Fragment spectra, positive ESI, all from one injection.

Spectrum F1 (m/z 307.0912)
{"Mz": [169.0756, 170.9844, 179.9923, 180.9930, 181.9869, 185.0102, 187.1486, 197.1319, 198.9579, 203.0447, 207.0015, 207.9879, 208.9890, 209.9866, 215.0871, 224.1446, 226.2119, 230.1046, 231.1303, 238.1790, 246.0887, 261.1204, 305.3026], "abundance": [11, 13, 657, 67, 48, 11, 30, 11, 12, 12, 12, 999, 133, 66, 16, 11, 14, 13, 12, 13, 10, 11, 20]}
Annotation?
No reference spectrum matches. Tentative formulas, best first: C14H15N2O6+ 0.15. Retention 350 s.

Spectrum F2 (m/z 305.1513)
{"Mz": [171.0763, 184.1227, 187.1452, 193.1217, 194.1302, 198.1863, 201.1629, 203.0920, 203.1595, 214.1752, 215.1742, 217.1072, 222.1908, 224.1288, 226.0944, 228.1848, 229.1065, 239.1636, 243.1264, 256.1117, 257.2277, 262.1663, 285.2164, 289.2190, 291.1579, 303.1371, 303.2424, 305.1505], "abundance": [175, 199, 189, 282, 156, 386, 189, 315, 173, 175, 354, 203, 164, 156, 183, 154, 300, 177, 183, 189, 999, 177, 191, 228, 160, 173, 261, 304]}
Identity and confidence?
Best ion formula, uncertain: C19H22NaO2+. Another ion of the same compound would help confirm this. Much of the strong signal is not assigned to this ion. Retention 408 s.

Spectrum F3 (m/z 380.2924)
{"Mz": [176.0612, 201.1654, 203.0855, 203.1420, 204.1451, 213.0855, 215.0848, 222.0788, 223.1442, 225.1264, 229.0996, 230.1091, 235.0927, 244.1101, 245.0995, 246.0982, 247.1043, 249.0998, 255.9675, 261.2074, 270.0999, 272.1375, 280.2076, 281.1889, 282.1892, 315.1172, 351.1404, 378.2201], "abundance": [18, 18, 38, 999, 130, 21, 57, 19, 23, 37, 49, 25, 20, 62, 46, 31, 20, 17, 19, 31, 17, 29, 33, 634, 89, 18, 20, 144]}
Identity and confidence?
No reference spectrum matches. Tentative formulas, best first: C19H43NO4P+ 0.25. Retention 377 s.

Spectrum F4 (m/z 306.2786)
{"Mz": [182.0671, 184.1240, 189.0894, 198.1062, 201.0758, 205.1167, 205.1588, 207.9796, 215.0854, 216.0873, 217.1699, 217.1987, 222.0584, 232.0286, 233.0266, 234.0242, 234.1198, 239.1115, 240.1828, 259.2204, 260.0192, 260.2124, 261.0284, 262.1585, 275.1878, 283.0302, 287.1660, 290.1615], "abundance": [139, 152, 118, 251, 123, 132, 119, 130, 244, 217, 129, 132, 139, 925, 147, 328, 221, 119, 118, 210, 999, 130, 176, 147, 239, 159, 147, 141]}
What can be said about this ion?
Best ion formula, uncertain: C20H36NO+. Much of the strong signal is not assigned to this ion. Retention 312 s.

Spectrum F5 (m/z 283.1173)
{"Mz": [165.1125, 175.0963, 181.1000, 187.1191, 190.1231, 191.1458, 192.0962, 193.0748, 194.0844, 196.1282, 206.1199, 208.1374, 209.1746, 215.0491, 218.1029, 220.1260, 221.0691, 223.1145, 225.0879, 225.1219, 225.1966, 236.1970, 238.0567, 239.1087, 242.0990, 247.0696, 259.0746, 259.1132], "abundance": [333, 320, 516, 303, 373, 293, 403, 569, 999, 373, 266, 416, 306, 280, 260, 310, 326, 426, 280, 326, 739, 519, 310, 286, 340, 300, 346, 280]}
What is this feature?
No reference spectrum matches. No formula scored well. Retention 306 s.

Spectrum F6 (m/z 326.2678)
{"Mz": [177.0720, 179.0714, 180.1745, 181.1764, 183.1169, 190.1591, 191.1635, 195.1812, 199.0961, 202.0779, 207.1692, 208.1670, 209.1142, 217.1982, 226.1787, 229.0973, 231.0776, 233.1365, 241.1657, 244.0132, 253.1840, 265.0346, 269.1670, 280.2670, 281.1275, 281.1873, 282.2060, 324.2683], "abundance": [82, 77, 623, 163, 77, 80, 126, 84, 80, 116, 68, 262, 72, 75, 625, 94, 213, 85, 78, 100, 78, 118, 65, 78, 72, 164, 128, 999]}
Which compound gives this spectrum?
Best ion formula, uncertain: C19H36NO3+. Retention 359 s.

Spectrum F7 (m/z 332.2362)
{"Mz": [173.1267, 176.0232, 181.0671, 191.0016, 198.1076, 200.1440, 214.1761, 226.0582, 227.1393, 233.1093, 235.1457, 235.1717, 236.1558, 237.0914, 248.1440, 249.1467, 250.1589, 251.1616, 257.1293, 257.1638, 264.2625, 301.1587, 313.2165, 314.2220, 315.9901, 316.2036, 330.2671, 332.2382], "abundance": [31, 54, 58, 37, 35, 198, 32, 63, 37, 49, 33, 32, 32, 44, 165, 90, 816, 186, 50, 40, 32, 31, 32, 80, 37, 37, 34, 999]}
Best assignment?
Best ion formula, uncertain: C24H30N+. (p = 0.59). Retention 329 s.
Annotated peaks: 200.1440 C14H18N+; 248.1440 C18H18N+; 250.1589 C18H20N+; 332.2382 precursor

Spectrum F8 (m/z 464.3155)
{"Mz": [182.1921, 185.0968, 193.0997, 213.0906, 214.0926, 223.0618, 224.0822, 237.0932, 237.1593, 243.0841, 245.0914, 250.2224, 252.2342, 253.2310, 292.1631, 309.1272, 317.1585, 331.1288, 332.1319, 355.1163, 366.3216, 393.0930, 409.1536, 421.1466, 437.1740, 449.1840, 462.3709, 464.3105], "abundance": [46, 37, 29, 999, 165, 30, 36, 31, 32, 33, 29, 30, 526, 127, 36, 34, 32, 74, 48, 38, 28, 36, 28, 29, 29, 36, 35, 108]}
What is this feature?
Best ion formula, uncertain: C30H42NO3+. (p = 0.54). Retention 311 s.
Annotated peaks: 213.0906 C14H13O2+; 464.3105 precursor

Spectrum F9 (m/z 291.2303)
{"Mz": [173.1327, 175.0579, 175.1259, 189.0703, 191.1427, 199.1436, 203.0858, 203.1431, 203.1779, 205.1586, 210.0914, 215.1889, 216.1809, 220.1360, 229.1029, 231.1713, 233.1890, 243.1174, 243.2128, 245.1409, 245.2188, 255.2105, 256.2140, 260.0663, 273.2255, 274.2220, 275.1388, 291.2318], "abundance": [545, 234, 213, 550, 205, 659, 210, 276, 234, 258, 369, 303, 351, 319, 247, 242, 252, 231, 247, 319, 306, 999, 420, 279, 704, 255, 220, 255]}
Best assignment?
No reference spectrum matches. No formula scored well. Retention 395 s.

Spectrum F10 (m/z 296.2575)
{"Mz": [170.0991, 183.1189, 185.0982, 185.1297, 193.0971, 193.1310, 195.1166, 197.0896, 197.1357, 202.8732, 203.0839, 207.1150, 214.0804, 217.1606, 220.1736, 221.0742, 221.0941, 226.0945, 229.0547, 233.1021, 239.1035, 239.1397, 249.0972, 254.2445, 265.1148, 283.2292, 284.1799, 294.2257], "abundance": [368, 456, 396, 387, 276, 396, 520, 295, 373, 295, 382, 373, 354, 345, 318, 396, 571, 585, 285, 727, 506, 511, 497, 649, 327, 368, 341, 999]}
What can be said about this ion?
Best ion formula, uncertain: C18H34NO2+. Much of the strong signal is not assigned to this ion. Retention 333 s.

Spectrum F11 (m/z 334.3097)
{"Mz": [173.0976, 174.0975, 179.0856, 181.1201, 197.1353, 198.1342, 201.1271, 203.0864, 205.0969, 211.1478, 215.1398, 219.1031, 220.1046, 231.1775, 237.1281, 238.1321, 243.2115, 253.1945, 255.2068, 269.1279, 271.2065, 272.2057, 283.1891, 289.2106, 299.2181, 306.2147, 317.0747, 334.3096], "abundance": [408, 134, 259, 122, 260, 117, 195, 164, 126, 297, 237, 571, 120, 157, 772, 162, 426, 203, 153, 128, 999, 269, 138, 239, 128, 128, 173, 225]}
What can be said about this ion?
Best ion formula, uncertain: C22H40NO+. This scan alone may not settle the call. Much of the strong signal is not assigned to this ion. Retention 315 s.

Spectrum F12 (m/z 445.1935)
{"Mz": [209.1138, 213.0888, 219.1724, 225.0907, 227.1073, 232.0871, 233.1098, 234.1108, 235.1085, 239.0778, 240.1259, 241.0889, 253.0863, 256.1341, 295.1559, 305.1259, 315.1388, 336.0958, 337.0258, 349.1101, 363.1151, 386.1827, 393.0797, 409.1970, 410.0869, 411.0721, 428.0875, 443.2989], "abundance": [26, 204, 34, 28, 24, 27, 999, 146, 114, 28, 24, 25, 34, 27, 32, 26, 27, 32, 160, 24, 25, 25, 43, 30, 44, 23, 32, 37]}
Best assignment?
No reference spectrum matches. Tentative formulas, best first: C21H30N2NaO7+ 0.11. Retention 308 s.

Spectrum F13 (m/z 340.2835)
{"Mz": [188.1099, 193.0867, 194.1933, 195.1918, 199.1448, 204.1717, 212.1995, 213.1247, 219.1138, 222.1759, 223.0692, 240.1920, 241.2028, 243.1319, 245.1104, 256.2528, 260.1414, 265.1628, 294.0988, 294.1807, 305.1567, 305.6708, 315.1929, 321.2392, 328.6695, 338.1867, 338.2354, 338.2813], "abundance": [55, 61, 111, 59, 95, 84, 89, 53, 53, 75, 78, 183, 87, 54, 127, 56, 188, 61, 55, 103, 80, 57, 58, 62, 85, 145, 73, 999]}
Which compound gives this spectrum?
Best ion formula, uncertain: C20H38NO3+. Much of the strong signal is not assigned to this ion. Retention 379 s.

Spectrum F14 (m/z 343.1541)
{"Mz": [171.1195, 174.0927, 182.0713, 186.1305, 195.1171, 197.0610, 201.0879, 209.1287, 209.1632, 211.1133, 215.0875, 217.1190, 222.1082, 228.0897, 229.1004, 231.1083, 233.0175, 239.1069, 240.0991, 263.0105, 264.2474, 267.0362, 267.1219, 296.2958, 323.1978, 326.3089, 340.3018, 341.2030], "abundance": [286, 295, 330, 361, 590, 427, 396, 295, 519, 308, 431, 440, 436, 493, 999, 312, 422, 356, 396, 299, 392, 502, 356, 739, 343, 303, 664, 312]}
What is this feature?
Best ion formula, uncertain: C20H23O5+. Retention 409 s.

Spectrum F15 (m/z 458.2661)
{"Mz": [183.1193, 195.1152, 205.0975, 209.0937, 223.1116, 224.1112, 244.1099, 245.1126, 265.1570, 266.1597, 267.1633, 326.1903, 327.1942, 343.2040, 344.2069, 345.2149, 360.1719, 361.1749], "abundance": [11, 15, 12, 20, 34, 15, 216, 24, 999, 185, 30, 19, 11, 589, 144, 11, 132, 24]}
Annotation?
Best ion formula, uncertain: C23H41NO6P+. Another ion of the same compound would help confirm this. (p = 0.83). Retention 354 s.
Annotated peaks: 244.1099 C11H19NO3P+; 265.1570 C12H26O4P+; 343.2040 C18H32O4P+; 360.1719 C20H27NO3P+

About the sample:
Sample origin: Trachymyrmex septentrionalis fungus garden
Instrument: maXis
Study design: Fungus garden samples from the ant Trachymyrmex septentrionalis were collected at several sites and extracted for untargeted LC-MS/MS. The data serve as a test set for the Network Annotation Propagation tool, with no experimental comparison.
Extract: dichloromethane/methanol
Material: fungus garden
Method: C18 reversed phase, ESI, maXis Q-TOF
Data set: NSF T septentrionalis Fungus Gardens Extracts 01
